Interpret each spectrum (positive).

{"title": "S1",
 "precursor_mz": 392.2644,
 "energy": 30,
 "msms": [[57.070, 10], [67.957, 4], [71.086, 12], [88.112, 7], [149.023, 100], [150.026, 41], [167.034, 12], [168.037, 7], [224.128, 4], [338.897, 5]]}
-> Ion formula probably C19H38NO7+. This ion alone may not settle the call. The spectrum may be mixed. Eluted at 14.7 min.
Annotated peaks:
  167.034 C8H7O4+
  149.023 C8H5O3+
  88.112 C5H14N+
  71.086 C5H11+
  57.070 C4H9+

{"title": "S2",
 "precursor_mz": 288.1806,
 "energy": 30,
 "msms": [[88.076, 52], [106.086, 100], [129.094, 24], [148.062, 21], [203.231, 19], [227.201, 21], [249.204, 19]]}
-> Ion formula C14H26NO5+; adduct and structure open. A better scan would help confirm this. The spectrum may be mixed. Eluted at 14.7 min.
Annotated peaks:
  106.086 C4H12NO2+
  88.076 C4H10NO+

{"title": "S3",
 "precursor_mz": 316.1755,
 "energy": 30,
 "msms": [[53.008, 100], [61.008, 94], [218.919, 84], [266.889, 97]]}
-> Ion formula probably C15H26NO6+. This ion alone may not settle the call. Some main peaks are unassigned, so the spectrum may be mixed. The spectrum may be mixed. Eluted at 14.7 min.

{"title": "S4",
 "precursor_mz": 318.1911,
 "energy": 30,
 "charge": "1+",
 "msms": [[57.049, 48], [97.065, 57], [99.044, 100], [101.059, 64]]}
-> Ion formula probably C15H28NO6+. Eluted at 14.7 min.
Annotated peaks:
  101.059 C5H9O2+
  99.044 C5H7O2+
  97.065 C6H9O+

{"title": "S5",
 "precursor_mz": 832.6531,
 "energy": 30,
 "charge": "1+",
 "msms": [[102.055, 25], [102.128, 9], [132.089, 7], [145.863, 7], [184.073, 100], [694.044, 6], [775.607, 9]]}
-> Small ions: 102.128 C6H16N+, 102.055 C4H8NO2+. Eluted at 14.7 min.

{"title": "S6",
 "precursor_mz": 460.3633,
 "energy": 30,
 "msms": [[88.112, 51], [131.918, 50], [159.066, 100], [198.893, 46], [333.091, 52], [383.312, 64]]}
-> Ion formula C25H50NO6+; adduct and structure open. A better scan would help confirm this. Some main peaks are unassigned, so the spectrum may be mixed. The spectrum may be mixed. Eluted at 14.7 min.

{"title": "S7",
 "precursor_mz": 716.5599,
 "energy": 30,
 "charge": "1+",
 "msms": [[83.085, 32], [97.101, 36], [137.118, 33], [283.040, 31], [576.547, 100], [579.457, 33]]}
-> C40H79NO7P+; most likely C40H78NO7P as [M+H]+. No structure assigned. A better scan would help confirm this. Eluted at 14.7 min.
Annotated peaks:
  576.547 C34H75NO3P+
  97.101 C7H13+
  83.085 C6H11+

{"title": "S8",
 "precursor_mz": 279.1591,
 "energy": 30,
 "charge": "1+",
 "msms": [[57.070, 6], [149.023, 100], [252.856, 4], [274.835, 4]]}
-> C16H23O4+; most likely C16H22O4 as [M+H]+. No structure assigned. Likely class: Benzene and substituted derivatives. Eluted at 14.7 min.
Annotated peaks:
  149.023 C8H5O3+
  57.070 C4H9+
Chance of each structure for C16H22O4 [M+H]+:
  Dibutyl phthalate, CCCCOC(=O)c1ccccc1C(=O)OCCCC: 0.26
  Diisobutyl phthalate, CC(C)COC(=O)c1ccccc1C(=O)OCC(C)C: 0.18
  Octyl hydrogen phthalate, CCCCCCCCOC(=O)c1ccccc1C(=O)O: 0.04
  not listed: 0.52

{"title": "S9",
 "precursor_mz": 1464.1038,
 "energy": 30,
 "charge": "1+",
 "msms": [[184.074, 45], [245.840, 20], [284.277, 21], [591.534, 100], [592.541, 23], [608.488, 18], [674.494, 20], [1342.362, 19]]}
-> Ion formula probably C80H157N2O16P2+. This ion alone may not settle the call. Some main peaks are unassigned, so the spectrum may be mixed. Eluted at 14.7 min.

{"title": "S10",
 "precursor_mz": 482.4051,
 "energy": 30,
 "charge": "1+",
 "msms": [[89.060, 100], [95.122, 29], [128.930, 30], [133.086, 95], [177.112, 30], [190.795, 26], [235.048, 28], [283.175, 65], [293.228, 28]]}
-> [M+NH4]+ of C25H52O7; a weak lead is CCCCCCCCCCCCCOCCOCCOCCOCCOCCOCCO or something close to it. Likely class: Organooxygen compounds. Eluted at 14.7 min.
Annotated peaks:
  283.175 C12H27O7+
Chance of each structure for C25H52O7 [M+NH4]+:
  CCCCCCCCCCCCCOCCOCCOCCOCCOCCOCCO: 0.43
  not listed: 0.57

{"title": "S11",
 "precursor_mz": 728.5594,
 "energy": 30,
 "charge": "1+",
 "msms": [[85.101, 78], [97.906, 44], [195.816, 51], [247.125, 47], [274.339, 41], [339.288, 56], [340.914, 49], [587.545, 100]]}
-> Ion formula probably C41H79NO7P+. Eluted at 14.7 min.

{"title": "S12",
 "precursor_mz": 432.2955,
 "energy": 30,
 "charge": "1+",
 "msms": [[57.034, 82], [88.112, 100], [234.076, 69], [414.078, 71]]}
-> Ion formula probably C22H42NO7+. A better scan would help confirm this. The spectrum may be mixed. Eluted at 14.7 min.
Annotated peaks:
  88.112 C5H14N+
  57.034 C3H5O+

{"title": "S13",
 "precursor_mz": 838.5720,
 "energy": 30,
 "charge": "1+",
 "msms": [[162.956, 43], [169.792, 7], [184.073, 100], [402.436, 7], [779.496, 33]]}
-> Ion formula probably C45H86KNO8P+. Eluted at 14.7 min.
Annotated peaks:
  779.496 C42H77KO8P+ (C3H9N lost)
  162.956 C2H5KO4P+

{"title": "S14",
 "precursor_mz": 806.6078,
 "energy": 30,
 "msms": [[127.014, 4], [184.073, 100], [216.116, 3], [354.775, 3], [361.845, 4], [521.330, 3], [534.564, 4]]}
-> C47H85NO7P+; most likely C47H84NO7P as [M+H]+. No structure assigned. A better scan would help confirm this. Eluted at 14.7 min.
Annotated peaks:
  184.073 C5H15NO4P+

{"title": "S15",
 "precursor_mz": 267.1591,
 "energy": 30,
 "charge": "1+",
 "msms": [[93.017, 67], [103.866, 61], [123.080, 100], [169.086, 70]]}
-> Ion formula probably C15H23O4+. Eluted at 14.7 min.
Annotated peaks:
  169.086 C9H13O3+ (C6H10O lost)
  123.080 C8H11O+

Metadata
Instrument: Thermo Orbitrap ID-X Tribrid
This injection: run type: pooled QC; method: positive mode lipidomics, C18; material: Worms; chromatography: Reversed phase; Thermo Accucore Vanquish C18+ UHPLC (100 x 2.1mm, 1.5um)
Dataset: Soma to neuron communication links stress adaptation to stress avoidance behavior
